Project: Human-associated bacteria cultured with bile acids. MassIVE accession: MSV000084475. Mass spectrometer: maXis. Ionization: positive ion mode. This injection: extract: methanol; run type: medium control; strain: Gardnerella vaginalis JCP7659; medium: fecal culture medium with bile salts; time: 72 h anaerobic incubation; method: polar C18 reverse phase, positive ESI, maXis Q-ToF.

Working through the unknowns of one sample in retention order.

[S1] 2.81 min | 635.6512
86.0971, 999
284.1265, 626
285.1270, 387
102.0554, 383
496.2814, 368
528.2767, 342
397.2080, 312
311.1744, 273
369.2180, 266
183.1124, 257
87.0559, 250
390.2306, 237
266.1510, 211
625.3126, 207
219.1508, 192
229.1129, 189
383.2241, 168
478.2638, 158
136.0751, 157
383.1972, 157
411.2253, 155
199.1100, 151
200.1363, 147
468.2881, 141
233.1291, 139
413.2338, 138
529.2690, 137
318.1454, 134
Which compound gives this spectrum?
Low-mass fragments fit 102.0554 C4H8NO2+, 87.0559 C3H7N2O+, 86.0971 C5H12N+. No confident formula. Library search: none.

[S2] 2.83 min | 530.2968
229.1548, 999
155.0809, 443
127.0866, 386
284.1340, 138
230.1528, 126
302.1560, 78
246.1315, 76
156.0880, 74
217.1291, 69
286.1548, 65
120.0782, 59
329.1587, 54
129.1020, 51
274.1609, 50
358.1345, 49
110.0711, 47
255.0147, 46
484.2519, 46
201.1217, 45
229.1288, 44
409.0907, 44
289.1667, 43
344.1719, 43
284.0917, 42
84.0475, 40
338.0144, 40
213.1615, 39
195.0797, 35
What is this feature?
Tentative composition C27H40N5O6+.
Structure candidates for C27H39N5O6 [M+H]+, most likely first: CCC(C)C(NC(=O)C1CCCN1C(=O)C(Cc1ccccc1)NC(=O)C1CCCN1C(=O)CN)C(=O)O 0.14 | CC(C)CC(NC(=O)C1CCCN1C(=O)C(Cc1ccccc1)NC(=O)C1CCCN1C(=O)CN)C(=O)O 0.08 | CCC(C)C(NC(=O)C1CCCN1C(=O)CNC(=O)C1CCCN1C(=O)C(N)Cc1ccccc1)C(=O)O 0.04 | CC=C(NC(=O)C(C)N)C(=O)NC(Cc1ccccc1)C(=O)N1CCCC1C(=O)NC(CC(C)C)C(=O)O (in silico) 0.04 | something else 0.70
Assigned peaks: 110.0711 C5H8N3+ | 127.0866 C6H11N2O+ | 129.1020 C6H13N2O+ | 155.0809 C7H11N2O2+ | 156.0880 C5H10N5O+ | 217.1291 C8H17N4O3+ | 229.1288 C9H17N4O3+ | 229.1548 C11H21N2O3+ | 284.1340 C11H18N5O4+ | 286.1548 C16H20N3O2+ | 289.1667 C15H21N4O2+ | 344.1719 C17H22N5O3+ (C10H18O3 lost)

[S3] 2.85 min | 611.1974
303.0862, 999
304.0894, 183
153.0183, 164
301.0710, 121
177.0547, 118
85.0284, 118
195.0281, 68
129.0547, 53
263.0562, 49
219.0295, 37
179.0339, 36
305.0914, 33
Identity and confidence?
Tentatively Hesperidin, COc1ccc(C2CC(=O)c3c(O)cc(OC4OC(COC5OC(C)C(O)C(O)C5O)C(O)C(O)C4O)cc3O2)cc1O or a related isomer (C28H34O15, [M+H]+). Class: Flavonoids.
Structure candidates for C28H34O15 [M+H]+, most likely first: Hesperidin, COc1ccc(C2CC(=O)c3c(O)cc(OC4OC(COC5OC(C)C(O)C(O)C5O)C(O)C(O)C4O)cc3O2)cc1O 0.52 | Neohesperidin, COc1ccc(C2CC(=O)c3c(O)cc(OC4OC(CO)C(O)C(O)C4OC4OC(C)C(O)C(O)C4O)cc3O2)cc1O 0.15 | something else 0.33
Assigned peaks: 85.0284 C4H5O2+ | 129.0547 C6H9O3+ | 153.0183 C7H5O4+ | 177.0547 C10H9O3+ | 195.0281 C9H7O5+ | 263.0562 C13H11O6+ | 301.0710 C16H13O6+ | 303.0862 C16H15O6+

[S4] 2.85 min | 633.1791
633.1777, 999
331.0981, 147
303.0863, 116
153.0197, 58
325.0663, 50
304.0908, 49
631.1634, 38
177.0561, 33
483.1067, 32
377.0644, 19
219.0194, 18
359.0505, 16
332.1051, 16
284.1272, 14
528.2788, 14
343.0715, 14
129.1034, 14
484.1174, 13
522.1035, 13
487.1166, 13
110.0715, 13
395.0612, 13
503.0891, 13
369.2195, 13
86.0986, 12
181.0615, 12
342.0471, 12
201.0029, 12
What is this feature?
Tentatively Hesperidin, COc1ccc(C2CC(=O)c3c(O)cc(OC4OC(COC5OC(C)C(O)C(O)C5O)C(O)C(O)C4O)cc3O2)cc1O or a related isomer (C28H34O15, [M+Na]+).
Structure candidates for C28H34O15 [M+Na]+, most likely first: Hesperidin, COc1ccc(C2CC(=O)c3c(O)cc(OC4OC(COC5OC(C)C(O)C(O)C5O)C(O)C(O)C4O)cc3O2)cc1O 0.10 | Neohesperidin, COc1ccc(C2CC(=O)c3c(O)cc(OC4OC(CO)C(O)C(O)C4OC4OC(C)C(O)C(O)C4O)cc3O2)cc1O 0.07 | Clematin, COc1cc(C2CC(=O)c3c(O)cc(OC4OC(COC5OC(C)C(O)C(O)C5O)C(O)C(O)C4O)cc3O2)ccc1O 0.04 | COc1cc(O)cc(C2CC(=O)c3c(O)cc(OC4OC(CO)C(O)C(O)C4OC4OC(C)C(O)C(O)C4O)cc3O2)c1 0.03 | something else 0.76
Assigned peaks: 181.0615 C11H10NaO+ | 201.0029 C7H5O7+ | 303.0863 C16H15O6+ | 332.1051 C21H16O4+• | 377.0644 C19H14NaO7+ | 395.0612 C17H15O11+ | 633.1777 precursor

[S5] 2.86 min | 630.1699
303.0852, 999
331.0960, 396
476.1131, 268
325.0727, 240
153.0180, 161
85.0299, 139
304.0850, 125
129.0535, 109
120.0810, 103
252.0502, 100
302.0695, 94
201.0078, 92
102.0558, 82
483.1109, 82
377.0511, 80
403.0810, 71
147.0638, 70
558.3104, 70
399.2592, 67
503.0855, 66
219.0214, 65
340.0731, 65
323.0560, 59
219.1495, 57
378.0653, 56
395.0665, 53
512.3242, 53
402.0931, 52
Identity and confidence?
Low-mass fragments fit 120.0810 C8H10N+, 102.0558 C4H8NO2+. No confident formula. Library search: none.

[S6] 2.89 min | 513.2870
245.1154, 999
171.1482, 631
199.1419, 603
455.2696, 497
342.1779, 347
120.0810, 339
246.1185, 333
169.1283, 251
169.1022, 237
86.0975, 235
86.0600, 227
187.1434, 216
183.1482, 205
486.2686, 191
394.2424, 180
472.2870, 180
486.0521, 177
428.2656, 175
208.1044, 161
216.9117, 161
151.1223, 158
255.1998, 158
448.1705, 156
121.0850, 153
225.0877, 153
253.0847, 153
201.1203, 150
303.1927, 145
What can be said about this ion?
Low-mass fragments fit 151.1223 C9H15N2+, 120.0810 C8H10N+, 86.0600 C4H8NO+. No confident formula. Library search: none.

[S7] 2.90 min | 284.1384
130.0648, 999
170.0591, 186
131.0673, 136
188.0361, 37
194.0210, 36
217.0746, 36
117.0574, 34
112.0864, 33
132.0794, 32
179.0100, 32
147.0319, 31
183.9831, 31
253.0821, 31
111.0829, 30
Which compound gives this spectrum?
cyclo(L-Trp-L-Pro), O=C1NC(Cc2c[nH]c3ccccc23)C(=O)N2CCCC12 or a close isomer (C16H17N3O2, [M+H]+). Class: Carboxylic acids and derivatives. A better scan would help confirm this.
Structure candidates for C16H17N3O2 [M+H]+, most likely first: cyclo(L-Trp-L-Pro), O=C1NC(Cc2c[nH]c3ccccc23)C(=O)N2CCCC12 0.91 | something else 0.09
Assigned peaks: 130.0648 C9H8N+ (C7H10N2O2 lost) | 170.0591 C11H8NO+ (C5H10N2O lost)

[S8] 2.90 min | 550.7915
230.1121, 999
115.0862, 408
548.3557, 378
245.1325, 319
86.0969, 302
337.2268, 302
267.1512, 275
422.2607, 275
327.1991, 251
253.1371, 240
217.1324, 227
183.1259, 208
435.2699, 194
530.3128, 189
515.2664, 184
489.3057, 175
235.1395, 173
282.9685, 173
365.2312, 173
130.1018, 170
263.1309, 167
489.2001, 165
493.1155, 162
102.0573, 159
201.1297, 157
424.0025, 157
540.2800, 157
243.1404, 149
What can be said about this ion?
Low-mass fragments fit 115.0862 C5H11N2O+, 86.0969 C5H12N+. No confident formula. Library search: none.

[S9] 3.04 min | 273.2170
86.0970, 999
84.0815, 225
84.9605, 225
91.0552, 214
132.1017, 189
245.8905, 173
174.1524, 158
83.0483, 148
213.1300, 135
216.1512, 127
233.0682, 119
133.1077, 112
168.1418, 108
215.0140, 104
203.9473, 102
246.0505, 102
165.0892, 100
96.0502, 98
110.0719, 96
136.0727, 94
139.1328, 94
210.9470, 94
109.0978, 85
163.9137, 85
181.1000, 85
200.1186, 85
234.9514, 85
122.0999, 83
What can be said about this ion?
Tentative composition C14H29N2O3+.
Structure candidates for C14H28N2O3 [M+H]+, most likely first: 3-methyl-2-(4-methylhexan-2-ylcarbamoylamino)pentanoic acid, CCC(C)CC(C)NC(=O)NC(C(=O)O)C(C)CC 0.04 | 2-(3-ethylpentan-2-ylcarbamoylamino)-3-methylpentanoic acid, CCC(C)C(NC(=O)NC(C)C(CC)CC)C(=O)O 0.04 | 2-(heptan-2-ylcarbamoylamino)-3-methylpentanoic acid, CCCCCC(C)NC(=O)NC(C(=O)O)C(C)CC 0.03 | something else 0.89
Assigned peaks: 83.0483 C5H7O+ (C9H22N2O2 lost) | 84.0815 C5H10N+ (C9H19NO3 lost) | 86.0970 C5H12N+ (C9H17NO3 lost) | 91.0552 C7H7+ (C7H22N2O3 lost) | 132.1017 C6H14NO2+ (C8H15NO lost)

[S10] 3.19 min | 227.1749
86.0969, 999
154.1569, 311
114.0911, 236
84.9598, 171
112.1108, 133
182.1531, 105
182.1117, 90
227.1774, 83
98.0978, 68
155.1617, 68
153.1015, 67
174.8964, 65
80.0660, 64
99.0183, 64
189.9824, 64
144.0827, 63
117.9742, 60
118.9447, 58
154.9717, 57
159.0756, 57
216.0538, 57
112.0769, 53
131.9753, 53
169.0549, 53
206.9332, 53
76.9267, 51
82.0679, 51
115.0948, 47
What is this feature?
Tentative composition C12H23N2O2+. Class: Carboxylic acids and derivatives.
Assigned peaks: 86.0969 C5H12N+ (C7H11NO2 lost) | 99.0183 C3H3N2O2+ (C9H20 lost) | 114.0911 C6H12NO+ (C6H11NO lost) | 153.1015 C8H13N2O+ (C4H10O lost) | 182.1531 C11H20NO+ (CH3NO lost) | 227.1774 precursor

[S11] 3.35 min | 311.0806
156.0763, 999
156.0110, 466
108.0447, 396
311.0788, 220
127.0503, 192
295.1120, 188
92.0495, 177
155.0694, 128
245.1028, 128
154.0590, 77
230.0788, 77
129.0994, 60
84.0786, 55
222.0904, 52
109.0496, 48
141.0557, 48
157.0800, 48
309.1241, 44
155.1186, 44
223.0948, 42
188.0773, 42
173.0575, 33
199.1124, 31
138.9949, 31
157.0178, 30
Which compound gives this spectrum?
[M+H]+ of C12H14N4O4S, probably Sulfadimethoxine, COc1cc(NS(=O)(=O)c2ccc(N)cc2)nc(OC)n1. Class: Benzene and substituted derivatives.
Structure candidates for C12H14N4O4S [M+H]+, most likely first: Sulfadimethoxine, COc1cc(NS(=O)(=O)c2ccc(N)cc2)nc(OC)n1 0.76 | sulphamoprine, COc1cc(OC)nc(NS(=O)(=O)c2ccc(N)cc2)n1 0.09 | Sulfadoxine, COc1ncnc(NS(=O)(=O)c2ccc(N)cc2)c1OC 0.05 | something else 0.10
Assigned peaks: 92.0495 C6H6N+ from *c1ccc(N)cc1 | 108.0447 C6H6NO+ | 127.0503 C5H7N2O2+ (C7H8N2O2S lost) | 155.0694 C8H11O3+ (C4H4N4OS lost) | 156.0110 C6H6NO2S+ from *S(=O)(=O)c1ccc(N)cc1 | 156.0763 C6H10N3O2+ from *Nc1cc(OC)nc(OC)n1 | 245.1028 C12H13N4O2+ (H2O2S lost) | 311.0788 precursor

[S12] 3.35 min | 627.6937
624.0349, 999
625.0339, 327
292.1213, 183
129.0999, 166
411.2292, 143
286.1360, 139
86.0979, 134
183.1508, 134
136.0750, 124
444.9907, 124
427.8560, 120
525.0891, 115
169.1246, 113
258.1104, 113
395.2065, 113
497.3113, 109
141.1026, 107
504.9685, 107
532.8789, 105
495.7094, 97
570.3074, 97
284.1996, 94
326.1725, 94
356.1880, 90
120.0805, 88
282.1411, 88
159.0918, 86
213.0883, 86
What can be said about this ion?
Low-mass fragments fit 159.0918 C10H11N2+, 141.1026 C7H13N2O+, 120.0805 C8H10N+. No confident formula. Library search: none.

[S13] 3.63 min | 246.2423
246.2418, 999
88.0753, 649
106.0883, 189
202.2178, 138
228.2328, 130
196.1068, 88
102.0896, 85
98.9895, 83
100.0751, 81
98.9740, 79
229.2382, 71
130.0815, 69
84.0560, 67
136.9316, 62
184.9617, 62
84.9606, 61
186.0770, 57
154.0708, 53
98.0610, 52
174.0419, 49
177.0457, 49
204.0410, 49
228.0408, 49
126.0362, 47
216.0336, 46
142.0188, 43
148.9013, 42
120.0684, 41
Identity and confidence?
Composition C14H32NO2+; not identified further.
Structure candidates, most likely first: Myristic acid, CCCCCCCCCCCCCC(=O)O as [M+NH4]+ 0.30 | 2-[decyl(2-hydroxyethyl)amino]ethanol, CCCCCCCCCCN(CCO)CCO as [M+H]+ 0.28 | something else 0.42
Assigned peaks: 88.0753 C4H10NO+ (C10H22O lost) | 100.0751 C5H10NO+ (C9H22O lost) | 228.2328 C14H30NO+ (H2O lost) | 246.2418 precursor

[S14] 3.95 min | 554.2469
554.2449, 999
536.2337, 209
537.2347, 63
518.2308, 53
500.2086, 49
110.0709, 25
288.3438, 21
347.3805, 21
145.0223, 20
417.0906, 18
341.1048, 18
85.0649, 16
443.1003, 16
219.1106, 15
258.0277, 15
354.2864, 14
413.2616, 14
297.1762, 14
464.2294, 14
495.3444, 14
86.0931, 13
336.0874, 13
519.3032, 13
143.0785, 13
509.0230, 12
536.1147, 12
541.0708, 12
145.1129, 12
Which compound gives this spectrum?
Low-mass fragments fit 110.0709 C5H8N3+, 85.0649 C5H9O+. No confident formula. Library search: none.

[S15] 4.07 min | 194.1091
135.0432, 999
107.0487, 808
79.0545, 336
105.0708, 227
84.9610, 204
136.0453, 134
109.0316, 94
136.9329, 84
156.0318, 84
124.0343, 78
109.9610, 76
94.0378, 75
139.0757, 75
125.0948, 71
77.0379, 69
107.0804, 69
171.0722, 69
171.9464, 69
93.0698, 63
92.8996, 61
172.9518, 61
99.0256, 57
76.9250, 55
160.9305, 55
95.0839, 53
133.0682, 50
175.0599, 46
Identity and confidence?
No confident formula. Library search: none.

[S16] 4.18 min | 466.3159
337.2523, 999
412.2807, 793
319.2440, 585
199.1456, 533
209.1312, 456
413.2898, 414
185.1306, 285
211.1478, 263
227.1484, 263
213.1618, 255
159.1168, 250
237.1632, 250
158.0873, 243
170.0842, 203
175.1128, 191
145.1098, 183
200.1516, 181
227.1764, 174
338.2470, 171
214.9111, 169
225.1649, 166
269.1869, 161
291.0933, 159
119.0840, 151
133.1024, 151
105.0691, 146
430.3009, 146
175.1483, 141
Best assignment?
C26H44NO6+; most likely C26H40O6 as [M+NH4]+. No structure assigned. Class: Steroids and steroid derivatives.
Structure candidates for C26H43NO6 [M+H]+, most likely first: CC(CCC(=O)NCC(=O)O)C1CCC2C3CC(O)C4CC(O)CCC4(C)C3CC(O)C12C 0.04 | CC(CCC(=O)NCC(=O)O)C1CCC2C3CC(O)C4C(O)CCCC4(C)C3CC(O)C12C 0.04 | CC(CCC(=O)NCC(=O)O)C1CCC2C3(O)CCC4CC(O)CCC4(C)C3CC(O)C12C 0.03 | something else 0.89
Assigned peaks: 105.0691 C8H9+ | 159.1168 C12H15+ | 175.1128 C12H15O+ | 175.1483 C13H19+ | 209.1312 C16H17+ | 211.1478 C16H19+ | 225.1649 C17H21+ | 237.1632 C18H21+ | 337.2523 C24H33O+ (C2H11NO5 lost) | 338.2470 C23H32NO+ (C3H12O5 lost) | 412.2807 C23H40O6+• | 413.2898 C23H41O6+ (C3H3N lost)

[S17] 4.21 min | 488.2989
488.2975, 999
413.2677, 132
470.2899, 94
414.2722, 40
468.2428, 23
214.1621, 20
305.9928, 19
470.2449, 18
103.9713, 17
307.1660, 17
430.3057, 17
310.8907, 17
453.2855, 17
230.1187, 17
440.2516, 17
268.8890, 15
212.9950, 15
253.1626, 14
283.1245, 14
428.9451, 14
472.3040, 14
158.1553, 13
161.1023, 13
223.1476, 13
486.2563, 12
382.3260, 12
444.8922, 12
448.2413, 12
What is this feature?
Tentatively glycocholic acid, CC(CCC(=O)NCC(=O)O)C1CCC2C3C(O)CC4CC(O)CCC4(C)C3CC(O)C12C or a related isomer (C26H43NO6, [M+Na]+). Class: Steroids and steroid derivatives.
Assigned peaks: 223.1476 C17H19+ | 230.1187 C14H16NO2+ | 430.3057 C25H43NaO4+• | 470.2899 C26H41NNaO5+ (H2O lost) | 488.2975 precursor

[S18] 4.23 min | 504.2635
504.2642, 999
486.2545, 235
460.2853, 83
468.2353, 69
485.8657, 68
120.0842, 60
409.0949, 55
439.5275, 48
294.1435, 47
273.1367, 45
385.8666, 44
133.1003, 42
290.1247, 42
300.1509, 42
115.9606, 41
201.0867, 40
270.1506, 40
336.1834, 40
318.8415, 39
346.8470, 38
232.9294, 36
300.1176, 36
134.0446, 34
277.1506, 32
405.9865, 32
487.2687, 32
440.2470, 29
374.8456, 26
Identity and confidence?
Losses from the precursor: H2O to 486.2545, CH2O2 + H2O to 440.2470. Low-mass fragments fit 133.1003 C10H13+. No confident formula. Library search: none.

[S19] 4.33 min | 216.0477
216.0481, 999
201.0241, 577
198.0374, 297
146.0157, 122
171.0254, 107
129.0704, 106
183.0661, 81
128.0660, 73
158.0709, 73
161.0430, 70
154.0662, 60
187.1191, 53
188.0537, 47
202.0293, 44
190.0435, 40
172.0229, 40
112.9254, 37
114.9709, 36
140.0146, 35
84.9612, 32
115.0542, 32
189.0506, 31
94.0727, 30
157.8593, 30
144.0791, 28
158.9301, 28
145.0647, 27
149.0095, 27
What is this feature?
C12H10NOS+; most likely C12H9NOS as [M+H]+. No structure assigned. A better scan would help confirm this.
Assigned peaks: 115.0542 C9H7+ (C3H3NOS lost) | 129.0704 C10H9+ (C2HNOS lost) | 145.0647 C10H9O+ (C2HNS lost) | 171.0254 C11H7S+ (CH3NO lost) | 188.0537 C11H10NS+ (CO lost) | 198.0374 C12H8NS+ (H2O lost) | 201.0241 C11H7NOS+• | 216.0481 precursor
